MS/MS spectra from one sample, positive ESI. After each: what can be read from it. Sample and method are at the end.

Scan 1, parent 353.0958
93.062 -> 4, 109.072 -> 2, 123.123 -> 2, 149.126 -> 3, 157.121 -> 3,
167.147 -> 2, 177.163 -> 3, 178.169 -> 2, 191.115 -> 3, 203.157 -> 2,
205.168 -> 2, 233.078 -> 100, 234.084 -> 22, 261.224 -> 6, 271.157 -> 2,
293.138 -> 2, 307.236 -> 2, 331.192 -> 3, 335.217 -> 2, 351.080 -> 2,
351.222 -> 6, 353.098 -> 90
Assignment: C18H18NaO6+; most likely C18H18O6 as [M+Na]+. No structure assigned. This scan alone may not settle the call. Elutes at 333 s.
Candidates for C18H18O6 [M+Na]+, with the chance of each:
- 0.18 O=C(OCCOCCOC(=O)c1ccccc1O)c1ccccc1 (in silico)
- 0.82 none of these

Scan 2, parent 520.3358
149.061 -> 39 "C9H9O2+", 184.025 -> 6, 184.073 -> 100 "C5H15NO4P+", 185.019 -> 4, 185.078 -> 7,
193.032 -> 4, 193.085 -> 12 "C11H13O3+", 221.136 -> 4, 229.163 -> 4, 233.073 -> 4,
253.168 -> 4, 277.137 -> 4, 293.100 -> 33, 325.264 -> 6, 333.190 -> 4,
337.090 -> 5, 337.127 -> 14, 407.204 -> 5, 503.185 -> 7, 517.284 -> 7,
518.216 -> 4, 520.340 -> 55 "precursor"
Assignment: Best ion formula, uncertain: C26H51NO7P+. Class: Glycerophospholipids. Elutes at 332 s.

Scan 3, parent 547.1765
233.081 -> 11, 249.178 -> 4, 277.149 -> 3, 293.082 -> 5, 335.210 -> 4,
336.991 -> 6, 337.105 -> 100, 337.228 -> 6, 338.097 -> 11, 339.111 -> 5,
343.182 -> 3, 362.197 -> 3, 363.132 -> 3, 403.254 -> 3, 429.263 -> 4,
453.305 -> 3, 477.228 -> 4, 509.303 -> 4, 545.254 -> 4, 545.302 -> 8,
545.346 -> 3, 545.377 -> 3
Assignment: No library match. Ranked ion formulas (unconfirmed): C22H31N2O14+ (72% of fragment height). Elutes at 332 s.

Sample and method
Source given for the study: environmental samples
Mass spectrometer: maXis
Sample metadata: material: soil swab near human cadaver; treatment: cadaver decomposition; method: reverse phase C18, positive ESI, maXis II; setting: semi-arid steppe facility
Title: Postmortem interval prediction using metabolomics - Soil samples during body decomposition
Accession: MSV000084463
